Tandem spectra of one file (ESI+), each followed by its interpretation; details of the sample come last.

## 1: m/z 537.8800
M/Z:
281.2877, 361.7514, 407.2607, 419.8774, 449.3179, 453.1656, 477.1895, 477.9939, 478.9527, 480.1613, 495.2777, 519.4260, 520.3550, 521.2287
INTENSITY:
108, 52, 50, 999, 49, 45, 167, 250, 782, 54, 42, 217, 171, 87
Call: Reads as inorganic or metal-containing ion. This scan alone may not settle the call. Estimated probability 0.78. Elutes at 1936 s.

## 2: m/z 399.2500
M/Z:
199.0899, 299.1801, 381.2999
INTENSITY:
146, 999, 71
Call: Ion formula C18H40O7P+; adduct and structure open. This scan alone may not settle the call. Some main peaks are unassigned, so the spectrum may be mixed. Elutes at 1942 s.

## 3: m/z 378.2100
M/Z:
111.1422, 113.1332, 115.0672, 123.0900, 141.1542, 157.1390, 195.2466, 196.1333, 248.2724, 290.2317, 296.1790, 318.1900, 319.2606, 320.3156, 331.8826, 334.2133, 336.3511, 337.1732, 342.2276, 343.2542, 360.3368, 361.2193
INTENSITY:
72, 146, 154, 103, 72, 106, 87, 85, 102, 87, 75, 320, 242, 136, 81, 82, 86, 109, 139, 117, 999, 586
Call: Losses from the precursor: C2H4O2 to 318.1900. Small ions: 113.1332 C8H17+. Elutes at 1904 s.

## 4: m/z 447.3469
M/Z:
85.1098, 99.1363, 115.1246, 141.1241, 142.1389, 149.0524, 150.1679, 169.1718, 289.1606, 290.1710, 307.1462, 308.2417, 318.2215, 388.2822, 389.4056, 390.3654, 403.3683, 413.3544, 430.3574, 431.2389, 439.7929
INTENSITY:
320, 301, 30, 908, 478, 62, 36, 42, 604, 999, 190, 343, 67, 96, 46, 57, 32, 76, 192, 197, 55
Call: Best ion formula, uncertain: C28H47O4+. This scan alone may not settle the call. Some main peaks are unassigned, so the spectrum may be mixed. Elutes at 1939 s.

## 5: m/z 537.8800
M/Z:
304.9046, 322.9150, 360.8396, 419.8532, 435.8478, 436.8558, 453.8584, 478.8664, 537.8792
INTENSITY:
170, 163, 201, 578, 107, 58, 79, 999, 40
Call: Reads as inorganic or metal-containing ion. Estimated probability 0.80. Elutes at 1935 s.

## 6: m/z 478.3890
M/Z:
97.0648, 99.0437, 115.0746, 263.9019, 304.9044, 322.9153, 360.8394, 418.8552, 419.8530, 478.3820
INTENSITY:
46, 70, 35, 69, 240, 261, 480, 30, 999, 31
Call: Best ion formula, uncertain: C29H52NO4+. This scan alone may not settle the call. Some main peaks are unassigned, so the spectrum may be mixed. Elutes at 1924 s.

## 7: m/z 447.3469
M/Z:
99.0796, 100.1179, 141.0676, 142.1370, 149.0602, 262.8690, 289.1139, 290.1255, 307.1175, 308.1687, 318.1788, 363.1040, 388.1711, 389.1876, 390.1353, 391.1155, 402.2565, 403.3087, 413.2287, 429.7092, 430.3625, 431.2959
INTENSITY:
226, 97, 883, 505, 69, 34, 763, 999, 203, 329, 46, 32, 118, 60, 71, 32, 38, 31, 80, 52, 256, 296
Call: Best ion formula, uncertain: C28H47O4+. Some main peaks are unassigned, so the spectrum may be mixed. Elutes at 1910 s.

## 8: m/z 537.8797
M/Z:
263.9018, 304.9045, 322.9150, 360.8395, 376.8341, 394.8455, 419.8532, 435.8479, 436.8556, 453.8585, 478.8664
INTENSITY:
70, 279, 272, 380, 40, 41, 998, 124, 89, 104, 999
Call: Reads as inorganic or metal-containing ion. Estimated probability 0.80. Elutes at 1923 s.

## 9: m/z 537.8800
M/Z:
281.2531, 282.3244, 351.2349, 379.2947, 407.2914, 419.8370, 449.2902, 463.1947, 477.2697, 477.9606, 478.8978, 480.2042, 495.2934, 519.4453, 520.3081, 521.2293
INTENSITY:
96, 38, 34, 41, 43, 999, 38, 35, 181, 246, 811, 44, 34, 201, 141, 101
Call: Reads as inorganic or metal-containing ion. This scan alone may not settle the call. Estimated probability 0.78. Elutes at 1909 s.

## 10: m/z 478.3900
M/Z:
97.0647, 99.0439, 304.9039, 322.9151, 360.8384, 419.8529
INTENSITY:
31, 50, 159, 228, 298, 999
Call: Best ion formula, uncertain: C29H52NO4+. This scan alone may not settle the call. Some main peaks are unassigned, so the spectrum may be mixed. Elutes at 1912 s.

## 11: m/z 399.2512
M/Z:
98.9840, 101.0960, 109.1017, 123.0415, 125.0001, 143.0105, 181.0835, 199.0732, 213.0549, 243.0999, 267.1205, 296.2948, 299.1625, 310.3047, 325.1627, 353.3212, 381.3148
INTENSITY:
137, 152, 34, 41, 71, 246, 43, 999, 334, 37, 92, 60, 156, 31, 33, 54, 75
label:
H4O4P+, C6H13O+, -, -, C2H6O4P+, C2H8O5P+, -, C6H16O5P+, -, -, -, -, C12H28O6P+ (loss of C6H12O), -, -, -, -
Call: [M+H]+ of C18H39O7P; probably Tri(butoxyethyl)phosphate, CCCCOCCOP(=O)(OCCOCCCC)OCCOCCCC or a near isomer. Class: Organic phosphoric acids and derivatives. Estimated probability 0.87. Elutes at 1917 s.
Possible structures for C18H39O7P [M+H]+ (probability): Tri(butoxyethyl)phosphate, CCCCOCCOP(=O)(OCCOCCCC)OCCOCCCC 41% | not listed 59%

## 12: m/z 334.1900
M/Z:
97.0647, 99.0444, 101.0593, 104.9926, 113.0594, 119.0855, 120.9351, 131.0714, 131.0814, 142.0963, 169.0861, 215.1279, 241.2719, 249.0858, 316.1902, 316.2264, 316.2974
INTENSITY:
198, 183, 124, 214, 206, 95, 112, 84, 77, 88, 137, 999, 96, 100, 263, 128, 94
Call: Small ions: 131.0814 C5H11N2O2+, 119.0855 C9H11+, 99.0444 C5H7O2+, 97.0647 C6H9O+. Elutes at 1944 s.

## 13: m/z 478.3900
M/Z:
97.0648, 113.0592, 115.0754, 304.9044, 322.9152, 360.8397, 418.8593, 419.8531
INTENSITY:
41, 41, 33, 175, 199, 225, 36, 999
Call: Best ion formula, uncertain: C29H52NO4+. This scan alone may not settle the call. Some main peaks are unassigned, so the spectrum may be mixed. Elutes at 1937 s.

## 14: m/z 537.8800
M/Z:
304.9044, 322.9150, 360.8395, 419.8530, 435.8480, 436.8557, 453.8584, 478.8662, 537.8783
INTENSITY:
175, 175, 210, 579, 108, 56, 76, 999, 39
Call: Reads as inorganic or metal-containing ion. Estimated probability 0.80. Elutes at 1908 s.

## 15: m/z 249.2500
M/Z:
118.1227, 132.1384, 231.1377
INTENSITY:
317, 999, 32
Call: Unknown. Elutes at 1938 s.

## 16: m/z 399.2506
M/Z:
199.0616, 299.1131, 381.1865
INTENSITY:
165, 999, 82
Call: Ion formula C18H40O7P+; adduct and structure open. This scan alone may not settle the call. Some main peaks are unassigned, so the spectrum may be mixed. Elutes at 1929 s.

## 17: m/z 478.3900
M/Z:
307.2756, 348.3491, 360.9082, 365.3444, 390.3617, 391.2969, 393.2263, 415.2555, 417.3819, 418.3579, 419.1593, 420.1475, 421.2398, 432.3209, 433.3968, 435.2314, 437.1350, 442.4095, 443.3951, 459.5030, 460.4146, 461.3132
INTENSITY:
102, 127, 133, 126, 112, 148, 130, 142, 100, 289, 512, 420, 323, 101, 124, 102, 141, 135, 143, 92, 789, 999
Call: Best ion formula, uncertain: C29H52NO4+. This scan alone may not settle the call. Elutes at 1913 s.

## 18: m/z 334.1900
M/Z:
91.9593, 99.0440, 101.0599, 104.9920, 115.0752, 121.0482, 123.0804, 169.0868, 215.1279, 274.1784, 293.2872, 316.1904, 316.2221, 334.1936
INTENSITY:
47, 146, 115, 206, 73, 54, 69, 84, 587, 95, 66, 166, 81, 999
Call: Small ions: 123.0804 C8H11O+, 115.0752 C6H11O2+, 101.0599 C5H9O2+, 99.0440 C5H7O2+. Elutes at 1930 s.

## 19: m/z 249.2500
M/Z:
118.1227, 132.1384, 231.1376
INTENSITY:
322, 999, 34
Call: Unknown. Elutes at 1911 s.

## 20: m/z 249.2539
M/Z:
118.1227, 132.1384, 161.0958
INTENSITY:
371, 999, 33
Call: Small ions: 132.1384 C7H18NO+, 118.1227 C6H16NO+. Elutes at 1926 s.

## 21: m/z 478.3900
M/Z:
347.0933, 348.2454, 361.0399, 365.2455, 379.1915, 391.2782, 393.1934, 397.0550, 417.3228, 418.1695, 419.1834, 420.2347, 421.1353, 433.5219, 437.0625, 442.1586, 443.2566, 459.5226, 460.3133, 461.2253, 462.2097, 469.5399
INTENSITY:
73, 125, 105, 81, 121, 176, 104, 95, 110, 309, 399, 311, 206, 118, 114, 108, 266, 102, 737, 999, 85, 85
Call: Best ion formula, uncertain: C29H52NO4+. This scan alone may not settle the call. Elutes at 1938 s.

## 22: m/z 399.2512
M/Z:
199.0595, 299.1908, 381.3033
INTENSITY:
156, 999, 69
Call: Ion formula C18H40O7P+; adduct and structure open. This scan alone may not settle the call. Some main peaks are unassigned, so the spectrum may be mixed. Elutes at 1917 s.

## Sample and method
Organism: Homo sapiens
Mass spectrometer: LTQ Velos ETD
Sample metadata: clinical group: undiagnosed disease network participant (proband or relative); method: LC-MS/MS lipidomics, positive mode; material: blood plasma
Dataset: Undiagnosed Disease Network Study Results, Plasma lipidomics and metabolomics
